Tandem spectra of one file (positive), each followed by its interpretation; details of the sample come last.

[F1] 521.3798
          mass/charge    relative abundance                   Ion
              521.382                   100           precursor
              411.346                    18
              243.158                    12
              383.314                     7
              433.328                     7         C25H46NaO4+
              412.350                     6
              271.191                     5           C15H27O4+
              127.111                     5             C8H15O+
              405.297                     5         C23H42NaO4+
              265.141                     4         C13H22NaO4+
Which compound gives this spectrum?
Best ion formula, uncertain: C29H54NaO6+. Observed at 653 s.

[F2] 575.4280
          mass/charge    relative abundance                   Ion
              575.427                   100           precursor
              271.189                    14           C15H27O4+
              465.392                    11
              293.169                     7
              487.377                     6
              127.112                     5             C8H15O+
              409.334                     4
              431.310                     3
              573.438                     3
              459.343                     3         C27H48NaO4+
Which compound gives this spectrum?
C33H60NaO6+; most likely C33H60O6 as [M+Na]+. No structure assigned. Confidence 0.95. Observed at 681 s.

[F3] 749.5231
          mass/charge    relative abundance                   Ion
              749.522                   100           precursor
              184.074                    20          C5H15NO4P+
              611.537                     3
               85.102                     3
               89.062                     3
              133.085                     3
What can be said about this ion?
Tentatively the lipid SM 37:7;O3 (C42H73N2O7P, [M+H]+). Confidence 0.53. Observed at 656 s.

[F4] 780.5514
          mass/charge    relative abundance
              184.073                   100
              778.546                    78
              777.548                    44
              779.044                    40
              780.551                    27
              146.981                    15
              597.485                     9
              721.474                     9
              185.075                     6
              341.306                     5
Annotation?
Lipid PC 36:5 (C44H78NO8P, [M+H]+); chains and positions are not fixed. Much of the strong signal is not assigned to this ion. Observed at 670 s.

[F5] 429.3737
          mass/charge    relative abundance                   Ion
              165.091                   100           C10H13O2+
              205.122                    20           C13H17O2+
              177.091                    19           C11H13O2+
              191.106                    17           C12H15O2+
              163.111                    16
              429.374                    16           precursor
              149.096                    15            C10H13O+
              219.138                    10           C14H19O2+
              167.071                    10
              166.095                     8
Identity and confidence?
Best ion formula, uncertain: C29H49O2+. Confidence 0.58. Observed at 641 s.
Structure candidates, most likely first: Cc1c(C)c2c(c(C)c1O)C=CC(C)(CCCC(C)CCCC(C)CCCC(C)C)O2 as [M+H]+, p=30% | Tocopherylquinone, CC1=C(C)C(=O)C(CCC(C)(O)CCCC(C)CCCC(C)CCCC(C)C)=C(C)C1=O as [M+H-H2O]+, p=7% | none of these, p=63%

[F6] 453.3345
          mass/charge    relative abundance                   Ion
              187.037                   100           C9H8NaO3+
              453.332                    20           precursor
              188.040                     8
              205.047                     8
What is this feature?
Best ion formula, uncertain: C28H46NaO3+. Confidence 0.58. Observed at 644 s.
Structure candidates for C28H46O3 [M+Na]+, most likely first: Cc1c(O)cc2c(c1C=O)OC(C)(CCCC(C)CCCC(C)CCCC(C)C)CC2, p=11% | Cc1cc(O)c(C=O)c2c1OC(C)(CCCC(C)CCCC(C)CCCC(C)C)CC2, p=10% | CC(=O)c1c(O)ccc2c1OC(C)(CCCC(C)CCCC(C)CCCC(C)C)CC2, p=6% | CC(=O)c1cc2c(cc1O)OC(C)(CCCC(C)CCCC(C)CCCC(C)C)CC2, p=4% | none of these, p=69%

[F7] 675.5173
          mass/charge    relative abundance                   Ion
              675.518                   100           precursor
              293.208                    12         C16H30NaO3+
              587.466                     9
              419.277                     7         C23H40NaO5+
              321.238                     6
              383.317                     4           C23H43O4+
              588.469                     3
              447.309                     3         C25H44NaO5+
              355.284                     2           C21H39O4+
              565.482                     2
Identity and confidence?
Best ion formula, uncertain: C39H72NaO7+. Observed at 700 s.

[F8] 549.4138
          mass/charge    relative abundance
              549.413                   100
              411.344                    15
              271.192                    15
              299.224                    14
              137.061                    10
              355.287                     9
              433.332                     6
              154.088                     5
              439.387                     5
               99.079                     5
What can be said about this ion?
Best ion formula, uncertain: C31H58NaO6+. This scan alone may not settle the call. Observed at 677 s.

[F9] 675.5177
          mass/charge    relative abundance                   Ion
              675.517                   100           precursor
              293.208                    10         C16H30NaO3+
              673.503                     7
              321.239                     7         C18H34NaO3+
              447.307                     6         C25H44NaO5+
              559.435                     6         C33H60NaO5+
              383.315                     4           C23H43O4+
              587.467                     3           C37H63O5+
              355.285                     3           C21H39O4+
              560.439                     2
Which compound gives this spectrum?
Best ion formula, uncertain: C39H72NaO7+. Observed at 697 s.

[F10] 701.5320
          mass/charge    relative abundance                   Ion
              701.533                   100           precursor
              699.516                    13
              293.210                     5           C18H29O3+
              419.277                     5         C23H40NaO5+
              321.241                     5         C18H34NaO3+
              699.454                     4
              319.225                     4         C18H32NaO3+
              613.478                     4         C37H66NaO5+
              698.448                     4
              698.948                     3
What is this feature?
Best ion formula, uncertain: C41H74NaO7+. This scan alone may not settle the call. Confidence 0.80. Observed at 700 s.

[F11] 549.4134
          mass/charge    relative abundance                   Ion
              549.412                   100           precursor
              411.345                    20         C23H48NaO4+
              383.320                    13
              299.221                    11           C17H31O4+
              433.333                    11
              327.251                    10         C17H36NaO4+
              355.285                     9           C21H39O4+
              321.206                     6
              412.346                     6
               71.087                     5
What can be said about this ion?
Best ion formula, uncertain: C31H58NaO6+. Observed at 675 s.

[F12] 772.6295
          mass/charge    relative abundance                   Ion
              592.567                   100          C38H74NO3+
              593.570                    51
              610.576                    42          C38H76NO4+
              282.279                    25           C18H36NO+
              611.579                    15
              328.322                    13          C20H42NO2+
              264.271                    11
              594.572                    10
              628.537                     8
              184.073                     7
Annotation?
C44H86NO9+; most likely C44H85NO9 as [M+H]+. No structure assigned. Confidence 0.99. Observed at 679 s.

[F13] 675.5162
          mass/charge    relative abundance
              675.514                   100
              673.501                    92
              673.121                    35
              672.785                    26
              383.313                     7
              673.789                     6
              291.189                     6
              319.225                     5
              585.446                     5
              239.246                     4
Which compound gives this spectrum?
Best ion formula, uncertain: C39H72NaO7+. This scan alone may not settle the call. Observed at 691 s.

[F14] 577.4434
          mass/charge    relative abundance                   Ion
              577.443                   100           precursor
              327.253                    12           C19H35O4+
              383.316                    12           C23H43O4+
              411.349                    10
              439.378                     8           C27H51O4+
              349.236                     7         C19H34NaO4+
              355.285                     7           C21H39O4+
              461.364                     6
              127.112                     4             C8H15O+
              155.142                     3
Annotation?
Best ion formula, uncertain: C33H62NaO6+. Observed at 705 s.

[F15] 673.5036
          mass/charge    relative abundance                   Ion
              673.501                   100           precursor
              319.225                    17
              355.286                     7
              445.289                     7
              585.451                     5
              321.243                     5           C20H33O3+
              586.455                     4        C35H63NaO5+•
              587.470                     3
              320.230                     3
              447.309                     3
Annotation?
Best ion formula, uncertain: C39H70NaO7+. This scan alone may not settle the call. Confidence 0.67. Observed at 679 s.

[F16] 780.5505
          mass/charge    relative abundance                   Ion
              184.073                   100
              780.547                    40           precursor
              146.982                    15          C2H5NaO4P+
              597.491                    13
              721.479                    12        C39H71NaO8P+
              722.483                    10
              598.483                     7
              575.497                     7
              185.076                     6
              262.252                     4
Annotation?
Best ion formula, uncertain: C42H80NNaO8P+. Likely class: Glycerophospholipids. Confidence 0.62. Observed at 684 s.

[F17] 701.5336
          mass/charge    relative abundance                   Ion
              701.532                   100           precursor
              293.208                    10         C16H30NaO3+
              419.278                     6
              699.519                     6
              613.478                     6         C37H66NaO5+
              319.224                     5         C18H32NaO3+
              698.451                     4
              409.330                     3           C25H45O4+
              698.957                     3
              321.238                     3
Identity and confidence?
Best ion formula, uncertain: C41H74NaO7+. Observed at 701 s.

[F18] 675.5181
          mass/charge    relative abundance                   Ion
              675.517                   100           precursor
              673.502                    13
              293.209                    10         C16H30NaO3+
              321.239                     8         C18H34NaO3+
              559.435                     7         C33H60NaO5+
              383.316                     4           C23H43O4+
              673.125                     4
              672.782                     3
              447.306                     3         C25H44NaO5+
              355.286                     3
Best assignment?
Best ion formula, uncertain: C39H72NaO7+. This scan alone may not settle the call. Confidence 0.90. Observed at 695 s.

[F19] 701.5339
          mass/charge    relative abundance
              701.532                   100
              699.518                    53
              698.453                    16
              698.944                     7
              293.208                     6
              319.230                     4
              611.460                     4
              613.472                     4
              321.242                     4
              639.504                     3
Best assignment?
Best ion formula, uncertain: C41H74NaO7+. This scan alone may not settle the call. Observed at 697 s.

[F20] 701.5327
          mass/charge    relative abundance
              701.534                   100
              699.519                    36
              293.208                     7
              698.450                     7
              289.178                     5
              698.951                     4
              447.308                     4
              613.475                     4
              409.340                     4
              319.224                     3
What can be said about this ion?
Best ion formula, uncertain: C41H74NaO7+. This scan alone may not settle the call. Observed at 698 s.

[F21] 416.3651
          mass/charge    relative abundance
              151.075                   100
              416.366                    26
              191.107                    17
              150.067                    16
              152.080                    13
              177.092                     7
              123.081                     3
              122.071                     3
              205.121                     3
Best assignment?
Ranked ion formulas (unconfirmed): C24H51NO2P+ (score 0.15, explains 56%). Observed at 654 s.

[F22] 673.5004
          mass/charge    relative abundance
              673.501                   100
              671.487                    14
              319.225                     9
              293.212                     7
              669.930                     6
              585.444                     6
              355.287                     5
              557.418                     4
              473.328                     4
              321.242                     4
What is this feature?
Best ion formula, uncertain: C39H70NaO7+. This scan alone may not settle the call. Observed at 675 s.

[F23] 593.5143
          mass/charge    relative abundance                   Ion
              313.274                   100           C19H37O3+
              337.274                    72           C21H37O3+
              575.504                    24           C37H67O4+
              314.278                    21
              338.276                    15
              263.236                    15            C18H31O+
              576.508                    10
               95.086                    10              C7H11+
              109.101                     8              C8H13+
              239.237                     7            C16H31O+
What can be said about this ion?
Best ion formula, uncertain: C37H69O5+. Observed at 640 s.

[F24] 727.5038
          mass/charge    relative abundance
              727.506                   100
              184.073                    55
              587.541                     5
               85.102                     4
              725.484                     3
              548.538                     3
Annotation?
Low-mass fragments fit 85.102 C6H13+. Ranked ion formulas (unconfirmed): C39H72N2O8P+ (score 0.19, explains 100%). Observed at 657 s.

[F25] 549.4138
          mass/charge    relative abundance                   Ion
              549.412                   100           precursor
              439.377                    18           C27H51O4+
              271.190                    13           C15H27O4+
              461.362                     8           C29H49O4+
              440.382                     7
              383.316                     7           C23H43O4+
              293.172                     6         C15H26NaO4+
              127.112                     6             C8H15O+
              299.224                     5
              405.295                     5
What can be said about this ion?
Best ion formula, uncertain: C31H58NaO6+. Observed at 680 s.

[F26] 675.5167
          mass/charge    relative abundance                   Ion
              675.518                   100           precursor
              673.501                    26
              321.239                    12         C18H34NaO3+
              559.434                     7         C33H60NaO5+
              383.314                     6
              475.340                     6         C27H48NaO5+
              673.117                     5
              672.786                     5
              293.207                     5         C16H30NaO3+
              503.373                     5
Identity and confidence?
Best ion formula, uncertain: C39H72NaO7+. This scan alone may not settle the call. Confidence 0.89. Observed at 694 s.

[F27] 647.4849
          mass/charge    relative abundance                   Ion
              647.487                   100           precursor
              321.240                    13         C18H34NaO3+
              645.473                    12
              293.208                     9         C16H30NaO3+
              447.306                     8         C25H44NaO5+
              559.432                     8         C33H60NaO5+
              327.253                     7           C19H35O4+
              355.284                     5           C21H39O4+
              531.400                     4         C31H56NaO5+
              322.242                     4
Best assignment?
Best ion formula, uncertain: C37H68NaO7+. This scan alone may not settle the call. Confidence 0.74. Observed at 669 s.

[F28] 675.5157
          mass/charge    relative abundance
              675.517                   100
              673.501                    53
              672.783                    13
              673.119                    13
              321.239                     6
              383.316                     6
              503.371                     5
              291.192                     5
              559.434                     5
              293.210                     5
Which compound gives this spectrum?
Best ion formula, uncertain: C39H72NaO7+. This scan alone may not settle the call. Observed at 692 s.

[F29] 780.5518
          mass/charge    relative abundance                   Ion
              184.074                   100
              780.548                    31           precursor
              146.981                    18          C2H5NaO4P+
              721.478                    12        C39H71NaO8P+
              597.484                     9
              262.256                     9
              722.484                     9
              185.077                     8
              598.482                     6
              575.502                     4
Best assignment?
Best ion formula, uncertain: C42H80NNaO8P+. Confidence 0.62. Observed at 683 s.

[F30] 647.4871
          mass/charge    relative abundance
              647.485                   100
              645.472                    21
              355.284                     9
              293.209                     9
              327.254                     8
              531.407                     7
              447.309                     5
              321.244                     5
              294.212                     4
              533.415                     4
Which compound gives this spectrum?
Best ion formula, uncertain: C37H68NaO7+. This scan alone may not settle the call. Observed at 668 s.

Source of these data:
Source given for the study: food metagenome
MS platform: maXis
Sample: setting: solid material, frozen; method: C18 reverse phase UHPLC, ESI positive, Bruker maXis impact HD; extract: ethanol-water (19:1); material: Muffin_fruit; food category: food_source_plant
Title: GFOP - Food - Beverage - Data set 1
Repository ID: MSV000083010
